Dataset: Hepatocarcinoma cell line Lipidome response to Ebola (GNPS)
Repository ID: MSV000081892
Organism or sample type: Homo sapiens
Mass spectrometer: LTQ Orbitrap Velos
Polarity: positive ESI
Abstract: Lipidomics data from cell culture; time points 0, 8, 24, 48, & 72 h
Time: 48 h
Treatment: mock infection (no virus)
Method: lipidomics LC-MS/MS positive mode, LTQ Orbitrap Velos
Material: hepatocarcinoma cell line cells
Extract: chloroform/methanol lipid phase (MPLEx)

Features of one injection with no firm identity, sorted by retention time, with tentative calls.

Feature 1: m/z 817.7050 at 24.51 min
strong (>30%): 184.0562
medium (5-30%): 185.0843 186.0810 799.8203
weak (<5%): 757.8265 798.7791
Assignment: Best ion formula, uncertain: C47H96N2O6P+. The selected precursor is its M+2 isotope peak.

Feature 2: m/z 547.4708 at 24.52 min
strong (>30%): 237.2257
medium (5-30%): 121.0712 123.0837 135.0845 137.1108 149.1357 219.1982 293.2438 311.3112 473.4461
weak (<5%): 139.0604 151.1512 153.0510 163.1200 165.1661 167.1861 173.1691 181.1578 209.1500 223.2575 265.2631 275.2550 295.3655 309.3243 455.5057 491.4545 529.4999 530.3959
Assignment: Best ion formula, uncertain: C35H63O4+. This scan alone may not settle the call. Much of the strong signal is not assigned to this ion.

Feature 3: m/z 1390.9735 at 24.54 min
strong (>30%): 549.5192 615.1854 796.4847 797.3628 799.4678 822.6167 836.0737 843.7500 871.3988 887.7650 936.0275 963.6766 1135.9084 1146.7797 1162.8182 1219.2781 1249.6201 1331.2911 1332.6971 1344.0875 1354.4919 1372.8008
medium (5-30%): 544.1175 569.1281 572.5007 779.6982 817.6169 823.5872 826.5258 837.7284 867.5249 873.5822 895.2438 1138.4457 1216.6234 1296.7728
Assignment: Best ion formula, uncertain: C75H142NO17P2+. This ion alone may not settle the call.

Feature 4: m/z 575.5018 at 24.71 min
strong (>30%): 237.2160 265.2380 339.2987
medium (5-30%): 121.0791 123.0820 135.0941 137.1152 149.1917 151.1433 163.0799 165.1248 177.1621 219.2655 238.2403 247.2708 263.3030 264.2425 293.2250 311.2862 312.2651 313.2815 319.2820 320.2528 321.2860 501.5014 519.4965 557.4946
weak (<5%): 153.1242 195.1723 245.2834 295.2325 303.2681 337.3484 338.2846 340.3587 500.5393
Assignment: Best ion formula, uncertain: C37H67O4+. Much of the strong signal is not assigned to this ion.

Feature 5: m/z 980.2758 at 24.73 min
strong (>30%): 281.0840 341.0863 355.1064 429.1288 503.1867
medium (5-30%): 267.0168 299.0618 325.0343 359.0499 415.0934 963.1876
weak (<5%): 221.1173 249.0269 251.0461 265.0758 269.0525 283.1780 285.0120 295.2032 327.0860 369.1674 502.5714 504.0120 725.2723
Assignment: Reads as siloxane background ion. This scan alone may not settle the call.

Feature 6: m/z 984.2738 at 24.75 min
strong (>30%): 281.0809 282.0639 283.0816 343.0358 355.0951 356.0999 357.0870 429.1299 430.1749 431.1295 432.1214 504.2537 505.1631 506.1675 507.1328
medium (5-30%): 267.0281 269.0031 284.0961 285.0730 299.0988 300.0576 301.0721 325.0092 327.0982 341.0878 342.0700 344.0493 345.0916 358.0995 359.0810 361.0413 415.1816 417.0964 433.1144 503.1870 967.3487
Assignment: Reads as siloxane background ion. This scan alone may not settle the call.

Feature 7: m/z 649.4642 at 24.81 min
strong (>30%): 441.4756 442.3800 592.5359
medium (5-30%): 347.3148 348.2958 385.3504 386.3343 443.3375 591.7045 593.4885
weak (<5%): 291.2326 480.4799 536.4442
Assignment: Best ion formula, uncertain: C42H64O3P+. The selected precursor is its M+2 isotope peak.

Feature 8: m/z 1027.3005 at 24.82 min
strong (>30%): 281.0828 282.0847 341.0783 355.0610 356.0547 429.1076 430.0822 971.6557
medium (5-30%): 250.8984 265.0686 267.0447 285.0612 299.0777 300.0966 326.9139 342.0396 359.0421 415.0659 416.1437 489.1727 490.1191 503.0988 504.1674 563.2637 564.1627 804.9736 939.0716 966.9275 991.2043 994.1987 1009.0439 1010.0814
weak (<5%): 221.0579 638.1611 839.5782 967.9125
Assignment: Reads as siloxane background ion. This scan alone may not settle the call.

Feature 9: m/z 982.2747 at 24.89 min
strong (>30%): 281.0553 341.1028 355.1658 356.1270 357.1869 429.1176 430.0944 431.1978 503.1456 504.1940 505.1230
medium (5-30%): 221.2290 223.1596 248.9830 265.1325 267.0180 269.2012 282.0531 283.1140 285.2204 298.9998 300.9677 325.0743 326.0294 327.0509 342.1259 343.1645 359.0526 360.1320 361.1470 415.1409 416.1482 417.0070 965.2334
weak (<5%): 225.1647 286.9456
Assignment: Reads as siloxane background ion. This scan alone may not settle the call.

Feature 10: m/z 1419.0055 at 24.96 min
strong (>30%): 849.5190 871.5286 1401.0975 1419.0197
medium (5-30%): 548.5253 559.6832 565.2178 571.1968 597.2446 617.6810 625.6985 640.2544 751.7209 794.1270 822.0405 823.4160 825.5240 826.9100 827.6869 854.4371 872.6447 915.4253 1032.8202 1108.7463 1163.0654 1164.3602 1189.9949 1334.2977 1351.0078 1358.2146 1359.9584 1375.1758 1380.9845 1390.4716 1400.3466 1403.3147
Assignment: Best ion formula, uncertain: C77H146NO17P2+. This ion alone may not settle the call. Much of the strong signal is not assigned to this ion.

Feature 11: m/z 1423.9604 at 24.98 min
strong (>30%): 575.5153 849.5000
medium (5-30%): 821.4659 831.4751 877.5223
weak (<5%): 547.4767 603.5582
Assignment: Best ion formula, uncertain: C77H142NaO17P2+. This scan alone may not settle the call. Much of the strong signal is not assigned to this ion.

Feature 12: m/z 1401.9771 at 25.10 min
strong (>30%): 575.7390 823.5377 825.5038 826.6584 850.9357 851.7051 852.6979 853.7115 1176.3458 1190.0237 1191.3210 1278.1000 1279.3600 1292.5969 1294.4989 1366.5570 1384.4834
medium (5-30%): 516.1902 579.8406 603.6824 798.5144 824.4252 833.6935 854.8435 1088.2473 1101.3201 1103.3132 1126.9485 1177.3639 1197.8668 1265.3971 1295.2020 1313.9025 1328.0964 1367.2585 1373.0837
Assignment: Best ion formula, uncertain: C77H143O17P2+. This ion alone may not settle the call. Much of the strong signal is not assigned to this ion.

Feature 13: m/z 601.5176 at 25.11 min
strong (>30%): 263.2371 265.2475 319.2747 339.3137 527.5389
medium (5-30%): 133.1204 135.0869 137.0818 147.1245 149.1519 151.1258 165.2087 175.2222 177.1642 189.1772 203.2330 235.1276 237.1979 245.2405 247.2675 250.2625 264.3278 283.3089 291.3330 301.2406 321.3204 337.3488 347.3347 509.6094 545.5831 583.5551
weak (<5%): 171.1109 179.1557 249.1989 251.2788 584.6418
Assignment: Best ion formula, uncertain: C39H69O4+. Much of the strong signal is not assigned to this ion.

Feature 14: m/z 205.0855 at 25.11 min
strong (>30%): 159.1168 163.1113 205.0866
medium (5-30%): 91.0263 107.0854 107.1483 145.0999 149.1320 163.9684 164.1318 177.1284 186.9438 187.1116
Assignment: Best ion formula, uncertain: C12H13O3+. This scan alone may not settle the call.

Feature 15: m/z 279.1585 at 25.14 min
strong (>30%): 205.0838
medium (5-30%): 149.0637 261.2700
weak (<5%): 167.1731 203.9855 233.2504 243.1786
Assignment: The ion is C16H23O4+. This scan alone may not settle the call. Much of the strong signal is not assigned to this ion.

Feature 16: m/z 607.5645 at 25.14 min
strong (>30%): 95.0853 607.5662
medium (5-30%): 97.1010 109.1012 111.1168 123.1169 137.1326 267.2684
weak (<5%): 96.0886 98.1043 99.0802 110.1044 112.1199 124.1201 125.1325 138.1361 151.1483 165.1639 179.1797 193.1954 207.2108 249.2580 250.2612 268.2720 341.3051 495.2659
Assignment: The ion is C39H75O4+. Likely class: Glycerolipids.
Fragment ions: 607.5662 C39H75O4+ precursor; 267.2684 C18H35O+; 249.2580 C18H33+; 179.1797 C13H23+; 165.1639 C12H21+; 151.1483 C11H19+; 137.1326 C10H17+; 125.1325 C9H17+; 123.1169 C9H15+; 111.1168 C8H15+; 109.1012 C8H13+; 97.1010 C7H13+; 95.0853 C7H11+
